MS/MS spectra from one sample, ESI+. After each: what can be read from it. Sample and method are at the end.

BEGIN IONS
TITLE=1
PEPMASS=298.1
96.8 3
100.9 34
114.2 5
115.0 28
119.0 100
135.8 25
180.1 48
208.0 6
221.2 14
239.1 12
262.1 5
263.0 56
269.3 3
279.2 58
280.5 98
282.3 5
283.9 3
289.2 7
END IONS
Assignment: Ion formula probably C11H24NO8+. This spectrum alone may not be enough to confirm it. RT = 26.9 min Collision energy 35.

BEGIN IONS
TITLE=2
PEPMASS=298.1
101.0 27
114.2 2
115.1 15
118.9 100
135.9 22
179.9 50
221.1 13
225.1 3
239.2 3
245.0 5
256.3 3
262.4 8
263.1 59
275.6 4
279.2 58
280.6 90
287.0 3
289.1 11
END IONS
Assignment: Ion formula probably C11H24NO8+. This spectrum alone may not be enough to confirm it. RT = 27.0 min Collision energy 35.

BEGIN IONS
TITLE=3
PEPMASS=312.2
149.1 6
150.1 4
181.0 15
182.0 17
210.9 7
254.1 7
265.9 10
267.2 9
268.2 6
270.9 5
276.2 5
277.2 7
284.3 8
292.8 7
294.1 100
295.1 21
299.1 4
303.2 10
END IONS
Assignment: Ion formula probably C12H26NO8+. This spectrum alone may not be enough to confirm it. RT = 27.0 min Collision energy 35.

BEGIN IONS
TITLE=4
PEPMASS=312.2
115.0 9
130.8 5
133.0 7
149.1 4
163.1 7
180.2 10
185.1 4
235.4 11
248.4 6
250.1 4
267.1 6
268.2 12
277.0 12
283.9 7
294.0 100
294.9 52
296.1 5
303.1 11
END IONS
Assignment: Ion formula probably C12H26NO8+. This spectrum alone may not be enough to confirm it. RT = 27.1 min Collision energy 35.

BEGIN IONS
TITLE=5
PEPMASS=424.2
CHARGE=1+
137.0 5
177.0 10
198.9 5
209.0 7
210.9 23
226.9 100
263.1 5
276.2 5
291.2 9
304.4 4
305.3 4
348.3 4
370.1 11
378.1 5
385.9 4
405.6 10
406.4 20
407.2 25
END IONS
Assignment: Ion formula probably C17H30NO11+. This spectrum alone may not be enough to confirm it. RT = 27.1 min Collision energy 35.

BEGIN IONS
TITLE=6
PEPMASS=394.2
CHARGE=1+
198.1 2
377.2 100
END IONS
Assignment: Ion formula C16H28NO10+; adduct and structure open. This scan alone may not settle the call. RT = 27.1 min Collision energy 35.

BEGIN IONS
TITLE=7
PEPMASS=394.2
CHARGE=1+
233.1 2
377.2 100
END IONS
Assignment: Ion formula C16H28NO10+; adduct and structure open. Likely class: Prenol lipids. This scan alone may not settle the call. RT = 27.1 min Collision energy 35.

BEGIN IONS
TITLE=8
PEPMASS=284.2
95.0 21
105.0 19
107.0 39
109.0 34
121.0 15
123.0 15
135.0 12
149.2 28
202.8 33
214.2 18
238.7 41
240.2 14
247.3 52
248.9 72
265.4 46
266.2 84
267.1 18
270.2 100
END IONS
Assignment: Ion formula probably C11H26NO7+. This spectrum alone may not be enough to confirm it. RT = 27.2 min Collision energy 35.

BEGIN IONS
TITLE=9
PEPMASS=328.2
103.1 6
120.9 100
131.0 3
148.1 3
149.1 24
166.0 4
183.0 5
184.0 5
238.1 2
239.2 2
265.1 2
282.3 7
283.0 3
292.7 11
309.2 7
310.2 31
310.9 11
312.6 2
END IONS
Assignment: Ion formula probably C13H30NO8+. This spectrum alone may not be enough to confirm it. RT = 27.2 min Collision energy 35.

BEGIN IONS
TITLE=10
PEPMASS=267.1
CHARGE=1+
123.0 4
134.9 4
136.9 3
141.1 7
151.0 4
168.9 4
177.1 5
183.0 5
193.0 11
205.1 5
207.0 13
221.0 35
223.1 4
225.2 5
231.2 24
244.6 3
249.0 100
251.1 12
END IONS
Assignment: Ion formula probably C11H23O7+. This spectrum alone may not be enough to confirm it. RT = 27.3 min Collision energy 35.

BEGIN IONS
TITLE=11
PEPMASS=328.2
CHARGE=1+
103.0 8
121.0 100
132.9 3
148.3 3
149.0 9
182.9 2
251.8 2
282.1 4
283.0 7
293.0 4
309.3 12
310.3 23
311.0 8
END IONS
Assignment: Ion formula probably C13H30NO8+. This spectrum alone may not be enough to confirm it. RT = 27.3 min Collision energy 35.

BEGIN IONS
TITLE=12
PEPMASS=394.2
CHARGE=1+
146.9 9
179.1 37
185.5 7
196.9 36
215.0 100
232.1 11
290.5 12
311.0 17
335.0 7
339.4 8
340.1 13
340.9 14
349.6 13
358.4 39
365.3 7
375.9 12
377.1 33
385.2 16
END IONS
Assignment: Ion formula C16H28NO10+; adduct and structure open. This scan alone may not settle the call. RT = 27.3 min Collision energy 35.

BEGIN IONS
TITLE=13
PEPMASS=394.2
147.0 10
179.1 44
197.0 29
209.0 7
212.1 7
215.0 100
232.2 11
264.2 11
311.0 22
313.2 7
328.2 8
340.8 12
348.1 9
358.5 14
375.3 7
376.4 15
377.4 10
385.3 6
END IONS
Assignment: Ion formula C16H28NO10+; adduct and structure open. This scan alone may not settle the call. RT = 27.3 min Collision energy 35.

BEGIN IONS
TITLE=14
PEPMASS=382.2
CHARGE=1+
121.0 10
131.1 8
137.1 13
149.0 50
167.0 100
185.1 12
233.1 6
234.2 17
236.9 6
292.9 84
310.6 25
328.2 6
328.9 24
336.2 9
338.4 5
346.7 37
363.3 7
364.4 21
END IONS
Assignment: Ion formula C16H32NO9+; adduct and structure open. This scan alone may not settle the call. RT = 27.3 min Collision energy 35.

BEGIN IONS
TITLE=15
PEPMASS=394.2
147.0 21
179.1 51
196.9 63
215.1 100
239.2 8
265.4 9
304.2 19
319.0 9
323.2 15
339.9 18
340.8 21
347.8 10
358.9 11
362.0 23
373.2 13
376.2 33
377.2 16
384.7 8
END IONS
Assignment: Ion formula C16H28NO10+; adduct and structure open. This scan alone may not settle the call. RT = 27.3 min Collision energy 35.

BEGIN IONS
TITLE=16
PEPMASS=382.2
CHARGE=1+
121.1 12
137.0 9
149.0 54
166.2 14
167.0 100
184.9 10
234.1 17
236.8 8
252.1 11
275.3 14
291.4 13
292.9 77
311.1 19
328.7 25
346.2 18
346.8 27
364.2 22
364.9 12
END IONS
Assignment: Ion formula C16H32NO9+; adduct and structure open. This scan alone may not settle the call. RT = 27.4 min Collision energy 35.

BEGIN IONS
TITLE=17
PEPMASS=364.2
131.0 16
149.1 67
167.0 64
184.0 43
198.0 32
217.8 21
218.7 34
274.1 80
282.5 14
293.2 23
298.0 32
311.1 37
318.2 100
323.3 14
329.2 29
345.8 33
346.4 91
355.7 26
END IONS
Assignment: Ion formula C16H30NO8+; adduct and structure open. This ion alone may not settle the call. RT = 27.4 min Collision energy 35.

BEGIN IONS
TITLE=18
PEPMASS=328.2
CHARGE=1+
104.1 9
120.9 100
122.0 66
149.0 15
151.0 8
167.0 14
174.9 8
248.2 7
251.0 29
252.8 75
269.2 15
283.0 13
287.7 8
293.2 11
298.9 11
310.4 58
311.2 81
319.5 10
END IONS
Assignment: Ion formula probably C13H30NO8+. This spectrum alone may not be enough to confirm it. RT = 27.4 min Collision energy 35.

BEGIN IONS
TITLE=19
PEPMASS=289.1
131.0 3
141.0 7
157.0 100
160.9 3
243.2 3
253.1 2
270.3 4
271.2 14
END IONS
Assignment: Ion formula probably C15H13O6+. This spectrum alone may not be enough to confirm it. RT = 27.4 min Collision energy 35.

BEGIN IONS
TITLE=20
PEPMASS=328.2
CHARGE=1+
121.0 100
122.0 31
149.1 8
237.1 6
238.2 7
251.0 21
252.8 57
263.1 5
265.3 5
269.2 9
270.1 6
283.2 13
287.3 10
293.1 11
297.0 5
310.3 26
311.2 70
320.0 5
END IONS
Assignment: Ion formula probably C13H30NO8+. This spectrum alone may not be enough to confirm it. RT = 27.4 min Collision energy 35.

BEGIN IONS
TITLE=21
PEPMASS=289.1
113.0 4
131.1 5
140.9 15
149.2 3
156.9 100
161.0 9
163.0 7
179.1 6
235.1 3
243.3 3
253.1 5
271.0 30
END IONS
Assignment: Ion formula probably C15H13O6+. This spectrum alone may not be enough to confirm it. RT = 27.5 min Collision energy 35.

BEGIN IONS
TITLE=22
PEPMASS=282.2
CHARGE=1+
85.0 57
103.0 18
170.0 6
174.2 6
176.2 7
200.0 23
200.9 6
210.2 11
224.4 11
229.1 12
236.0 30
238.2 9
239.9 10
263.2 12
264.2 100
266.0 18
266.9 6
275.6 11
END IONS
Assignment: Ion formula probably C11H24NO7+. This spectrum alone may not be enough to confirm it. RT = 27.5 min Collision energy 35.

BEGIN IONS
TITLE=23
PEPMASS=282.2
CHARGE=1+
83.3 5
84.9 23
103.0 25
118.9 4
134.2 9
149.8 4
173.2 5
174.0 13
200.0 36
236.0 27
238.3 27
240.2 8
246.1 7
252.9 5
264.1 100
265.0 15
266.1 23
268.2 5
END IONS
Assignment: Ion formula probably C11H24NO7+. This spectrum alone may not be enough to confirm it. RT = 27.5 min Collision energy 35.

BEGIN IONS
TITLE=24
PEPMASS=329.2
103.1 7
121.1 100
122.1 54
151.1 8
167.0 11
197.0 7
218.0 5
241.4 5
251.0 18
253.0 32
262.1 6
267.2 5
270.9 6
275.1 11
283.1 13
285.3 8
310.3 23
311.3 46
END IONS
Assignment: Ion formula probably C16H25O7+. This spectrum alone may not be enough to confirm it. RT = 27.7 min Collision energy 35.

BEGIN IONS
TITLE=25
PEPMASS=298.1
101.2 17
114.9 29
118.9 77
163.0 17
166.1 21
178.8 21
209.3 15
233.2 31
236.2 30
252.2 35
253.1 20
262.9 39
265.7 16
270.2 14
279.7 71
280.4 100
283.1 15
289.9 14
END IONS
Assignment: Ion formula probably C11H24NO8+. This spectrum alone may not be enough to confirm it. RT = 27.8 min Collision energy 35.

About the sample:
Listed for the study as a whole: Petroselinum crispum, blank sample
Instrument: LTQ-FT (Thermo Fisher Scientific)
This injection: cultivar: Paramount; organism: Petroselinum crispum; treatment: greenhouse grown, 15N labeled; tissue: shoot
Title: LC-MS analysis of parsley
Accession: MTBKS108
